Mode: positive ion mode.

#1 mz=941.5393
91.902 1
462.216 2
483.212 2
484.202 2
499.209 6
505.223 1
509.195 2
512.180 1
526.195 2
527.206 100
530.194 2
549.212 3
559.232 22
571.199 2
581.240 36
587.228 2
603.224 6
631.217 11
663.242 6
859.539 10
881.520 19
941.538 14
Best ion formula, uncertain: C55H74N4NaO8+. Another ion of the same compound would help confirm this. Confidence 0.70. RT = 12.1 min

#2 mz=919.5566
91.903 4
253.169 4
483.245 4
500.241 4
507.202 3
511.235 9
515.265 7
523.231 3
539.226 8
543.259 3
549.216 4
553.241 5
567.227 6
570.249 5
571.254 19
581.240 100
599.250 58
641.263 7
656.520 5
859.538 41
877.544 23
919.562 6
Best ion formula, uncertain: C55H75N4O8+. Confidence 0.63. RT = 12.1 min

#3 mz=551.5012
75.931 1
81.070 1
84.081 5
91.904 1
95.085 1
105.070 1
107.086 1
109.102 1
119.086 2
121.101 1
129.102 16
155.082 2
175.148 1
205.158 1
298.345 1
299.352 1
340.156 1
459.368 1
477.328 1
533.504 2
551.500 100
Small ions: 119.086 C9H11+, 84.081 C5H10N+, 81.070 C6H9+. Often a marker: 84.081 (lysine or pipecolate immonium); isomers are possible. RT = 12.1 min

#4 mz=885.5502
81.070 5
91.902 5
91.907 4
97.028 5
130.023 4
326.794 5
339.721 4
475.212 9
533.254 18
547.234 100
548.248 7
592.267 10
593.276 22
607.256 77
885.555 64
[M+H]+ of C55H72N4O6; a weak lead is Pheophytin-b, C=Cc1c(C)c2cc3nc(c4c5[nH]c(cc6nc(cc1[nH]2)C(C=O)=C6CC)c(C)c5C(=O)C4C(=O)OC)C(CCC(=O)OCC=C(C)CCCC(C)CCCC(C)CCCC(C)C)C3C or something close to it. Class: Tetrapyrroles and derivatives. This scan alone may not settle the call. Confidence 0.59. RT = 12.2 min.
Ranked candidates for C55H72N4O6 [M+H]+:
  Pheophytin-b, C=Cc1c(C)c2cc3nc(c4c5[nH]c(cc6nc(cc1[nH]2)C(C=O)=C6CC)c(C)c5C(=O)C4C(=O)OC)C(CCC(=O)OCC=C(C)CCCC(C)CCCC(C)CCCC(C)C)C3C: 0.59
  not listed: 0.41

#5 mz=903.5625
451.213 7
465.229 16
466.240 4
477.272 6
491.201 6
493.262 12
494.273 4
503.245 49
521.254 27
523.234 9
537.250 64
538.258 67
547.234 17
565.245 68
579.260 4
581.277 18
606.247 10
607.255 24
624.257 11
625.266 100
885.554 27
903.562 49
C55H75N4O7+; most likely C55H74N4O7 as [M+H]+. No structure assigned. Class: Tetrapyrroles and derivatives. Confidence 0.74. RT = 12.2 min.
Ranked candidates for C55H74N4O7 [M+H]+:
  C=Cc1c(C)c2cc3nc(c4c5nc(cc6[nH]c(cc1[nH]2)c(C)c6CC)C(C)=C5C(=O)OC4(O)C(=O)OC)C(CCC(=O)OCC=C(C)CCCC(C)CCCC(C)CCCC(C)C)C3C: 0.42
  not listed: 0.58

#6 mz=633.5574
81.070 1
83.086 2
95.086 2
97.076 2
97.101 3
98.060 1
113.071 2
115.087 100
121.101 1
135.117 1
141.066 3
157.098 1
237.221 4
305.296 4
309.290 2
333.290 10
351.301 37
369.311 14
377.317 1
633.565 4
C39H73N2O4+; most likely C39H72N2O4 as [M+H]+. No structure assigned. Class: Carboxylic acids and derivatives. Confidence 0.89. RT = 12.2 min.
Ranked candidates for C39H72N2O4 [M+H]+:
  CCCCCCCCC=CCCCCCCCC(=O)OC(CCCCCCCCCCCCC)CC(=O)NC1CCCNC1=O (in silico): 0.21
  not listed: 0.79

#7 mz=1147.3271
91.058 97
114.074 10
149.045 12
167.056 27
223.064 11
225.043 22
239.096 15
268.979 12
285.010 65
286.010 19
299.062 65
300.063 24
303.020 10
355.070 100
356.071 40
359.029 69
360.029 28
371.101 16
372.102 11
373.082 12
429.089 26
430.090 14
Likely siloxane background ion. Confidence 0.95. RT = 12.3 min

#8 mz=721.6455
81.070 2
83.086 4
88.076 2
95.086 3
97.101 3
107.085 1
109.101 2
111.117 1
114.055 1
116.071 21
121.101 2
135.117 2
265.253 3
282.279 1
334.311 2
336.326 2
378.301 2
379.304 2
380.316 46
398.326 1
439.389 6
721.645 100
Tentative formulas, best first: C44H85N2O5+, score 0.19. Small ions: 116.071 C5H10NO2+, 97.101 C7H13+, 83.086 C6H11+. RT = 12.3 min

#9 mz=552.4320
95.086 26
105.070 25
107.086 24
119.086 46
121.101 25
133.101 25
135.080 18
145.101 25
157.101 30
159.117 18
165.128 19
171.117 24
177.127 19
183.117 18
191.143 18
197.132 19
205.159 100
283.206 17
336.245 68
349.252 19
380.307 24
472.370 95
Small ions: 157.101 C12H13+, 119.086 C9H11+, 95.086 C7H11+. RT = 12.3 min

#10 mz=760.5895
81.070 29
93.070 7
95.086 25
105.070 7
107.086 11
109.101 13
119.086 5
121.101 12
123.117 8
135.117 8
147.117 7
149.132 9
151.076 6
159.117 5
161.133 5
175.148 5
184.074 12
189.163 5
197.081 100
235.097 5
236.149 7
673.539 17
Best ion formula, uncertain: C49H78NO5+. This spectrum alone may not be enough to confirm it. Confidence 0.59. RT = 12.4 min

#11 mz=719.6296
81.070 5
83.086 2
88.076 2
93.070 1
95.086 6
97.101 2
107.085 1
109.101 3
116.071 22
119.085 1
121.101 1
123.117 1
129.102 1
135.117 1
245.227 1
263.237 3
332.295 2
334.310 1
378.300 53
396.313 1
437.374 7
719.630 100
Best ion formula, uncertain: C44H83N2O5+. Confidence 0.52. RT = 12.4 min

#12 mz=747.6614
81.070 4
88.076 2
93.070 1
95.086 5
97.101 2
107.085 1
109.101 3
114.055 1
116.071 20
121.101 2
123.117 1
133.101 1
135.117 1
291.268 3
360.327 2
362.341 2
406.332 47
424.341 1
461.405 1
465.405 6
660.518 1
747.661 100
Tentative formulas, best first: C46H87N2O5+, score 0.12. Small ions: 116.071 C5H10NO2+, 95.086 C7H11+, 81.070 C6H9+. RT = 12.4 min

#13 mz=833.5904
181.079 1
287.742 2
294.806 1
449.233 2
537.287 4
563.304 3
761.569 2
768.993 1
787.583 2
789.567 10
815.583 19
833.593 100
Neutral losses: H2O to 815.583, CH2O2 to 787.583. RT = 12.5 min

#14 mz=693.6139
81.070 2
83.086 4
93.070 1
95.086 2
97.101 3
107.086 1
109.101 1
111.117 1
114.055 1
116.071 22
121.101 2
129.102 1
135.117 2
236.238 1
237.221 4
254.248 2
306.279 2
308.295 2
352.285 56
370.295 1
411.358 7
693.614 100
C42H81N2O5+; most likely C42H80N2O5 as [M+H]+. No structure assigned. Class: Carboxylic acids and derivatives. This scan alone may not settle the call. Confidence 0.81. RT = 12.5 min.
Ranked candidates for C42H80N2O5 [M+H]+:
  CCCCCCCCC=CCCCCCCCC(=O)OC(CCCCCCCCCC)CCCCCCCC(=O)NC(CCCN)C(=O)O: 0.12
  CCCCCCCCC=CCCCCCCCC(=O)OC(CCCCCCCCCCCCCCCC)CC(=O)NC(CCCN)C(=O)O (in silico): 0.05
  CCCCCCCCCCCCCCCC(CC(=O)NC(CCCN)C(=O)O)OC(=O)CCCCCCCCCC1CC1CCCCCC: 0.04
  not listed: 0.79

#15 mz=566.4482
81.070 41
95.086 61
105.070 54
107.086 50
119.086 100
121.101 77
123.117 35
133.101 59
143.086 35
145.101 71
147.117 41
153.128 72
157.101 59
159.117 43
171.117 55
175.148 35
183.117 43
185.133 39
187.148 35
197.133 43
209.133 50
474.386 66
Small ions: 145.101 C11H13+, 121.101 C9H13+, 119.086 C9H11+. RT = 12.6 min

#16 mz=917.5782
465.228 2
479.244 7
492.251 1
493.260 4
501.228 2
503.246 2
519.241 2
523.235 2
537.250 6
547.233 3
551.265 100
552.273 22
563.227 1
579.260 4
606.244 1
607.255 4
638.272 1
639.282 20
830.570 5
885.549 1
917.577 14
Best ion formula, uncertain: C56H77N4O7+. Confidence 0.68. RT = 12.8 min.
Ranked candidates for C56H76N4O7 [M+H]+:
  C=Cc1c(C)c2cc3nc(c4c5nc(cc6[nH]c(cc1[nH]2)c(C)c6CC)C(C)=C5C(=O)OC4(OC)C(=O)OC)C(CCC(=O)OCC=C(C)CCCC(C)CCCC(C)CCCC(C)C)C3C: 0.12
  C=Cc1c2[nH]c(c1C)C=C1N=C(C(=C(O)C(=O)OC)C3=NC(=CC4=NC(=C2)C(C)=C4CC)C(C)=C3C(=O)OC)C(CCC(=O)OCC=C(C)CCCC(C)CCCC(C)CCCC(C)C)C1C: 0.06
  not listed: 0.82

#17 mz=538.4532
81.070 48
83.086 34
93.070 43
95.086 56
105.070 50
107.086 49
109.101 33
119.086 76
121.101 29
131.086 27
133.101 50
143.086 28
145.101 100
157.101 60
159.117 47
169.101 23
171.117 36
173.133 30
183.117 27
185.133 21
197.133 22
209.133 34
Small ions: 157.101 C12H13+, 145.101 C11H13+, 119.086 C9H11+. RT = 12.8 min

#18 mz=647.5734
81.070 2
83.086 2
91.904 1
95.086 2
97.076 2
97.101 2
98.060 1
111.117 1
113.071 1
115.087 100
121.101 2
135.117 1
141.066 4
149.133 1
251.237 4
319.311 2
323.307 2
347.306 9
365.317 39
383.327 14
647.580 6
Best ion formula, uncertain: C40H75N2O4+. Confidence 0.58. RT = 12.9 min

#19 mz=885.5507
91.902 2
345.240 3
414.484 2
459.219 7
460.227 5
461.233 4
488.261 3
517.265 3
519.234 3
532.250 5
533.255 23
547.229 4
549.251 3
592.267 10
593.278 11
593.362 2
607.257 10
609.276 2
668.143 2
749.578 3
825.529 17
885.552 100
Best ion formula, uncertain: C55H73N4O6+. Another ion of the same compound would help confirm this. Confidence 0.63. RT = 12.9 min

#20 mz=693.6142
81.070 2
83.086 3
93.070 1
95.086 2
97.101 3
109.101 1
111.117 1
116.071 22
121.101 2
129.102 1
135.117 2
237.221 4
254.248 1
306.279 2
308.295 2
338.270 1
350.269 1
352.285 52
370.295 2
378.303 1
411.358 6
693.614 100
C42H81N2O5+; most likely C42H80N2O5 as [M+H]+. No structure assigned. Class: Carboxylic acids and derivatives. This scan alone may not settle the call. Confidence 0.83. RT = 13.0 min.
Ranked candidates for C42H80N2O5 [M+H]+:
  CCCCCCCCC=CCCCCCCCC(=O)OC(CCCCCCCCCC)CCCCCCCC(=O)NC(CCCN)C(=O)O: 0.12
  CCCCCCCCC=CCCCCCCCC(=O)OC(CCCCCCCCCCCCCCCC)CC(=O)NC(CCCN)C(=O)O (in silico): 0.05
  CCCCCCCCCCCCCCCC(CC(=O)NC(CCCN)C(=O)O)OC(=O)CCCCCCCCCC1CC1CCCCCC: 0.04
  not listed: 0.79

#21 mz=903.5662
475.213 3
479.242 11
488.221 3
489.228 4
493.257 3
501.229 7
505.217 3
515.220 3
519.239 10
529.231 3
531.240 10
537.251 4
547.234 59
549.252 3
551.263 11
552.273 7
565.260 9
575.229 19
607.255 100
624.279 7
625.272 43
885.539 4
C55H75N4O7+; most likely C55H74N4O7 as [M+H]+. No structure assigned. Class: Tetrapyrroles and derivatives. Confidence 0.78. RT = 13.0 min.
Ranked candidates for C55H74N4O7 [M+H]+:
  C=Cc1c(C)c2cc3nc(c4c5nc(cc6[nH]c(cc1[nH]2)c(C)c6CC)C(C)=C5C(=O)OC4(O)C(=O)OC)C(CCC(=O)OCC=C(C)CCCC(C)CCCC(C)CCCC(C)C)C3C: 0.29
  C=Cc1c(C)c2cc3nc(c4c5[nH]c(cc6nc(cc1[nH]2)C(CO)=C6CC)c(C)c5C(=O)C4(O)C(=O)OC)C(CCC(=O)OCC=C(C)CCCC(C)CCCC(C)CCCC(C)C)C3C (in silico): 0.09
  not listed: 0.62

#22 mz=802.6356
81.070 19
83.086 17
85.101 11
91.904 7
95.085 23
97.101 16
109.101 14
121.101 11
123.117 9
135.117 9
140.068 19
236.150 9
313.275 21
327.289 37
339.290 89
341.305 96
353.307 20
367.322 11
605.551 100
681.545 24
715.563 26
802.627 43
Small ions: 95.085 C7H11+, 83.086 C6H11+, 81.070 C6H9+. RT = 13.0 min

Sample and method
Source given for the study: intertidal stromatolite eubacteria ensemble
Acquired on: Q Exactive
Preparation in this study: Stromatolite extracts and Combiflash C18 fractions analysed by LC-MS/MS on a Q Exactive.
Material: stromatolite
Setting: intertidal pool
Flag: 3
Data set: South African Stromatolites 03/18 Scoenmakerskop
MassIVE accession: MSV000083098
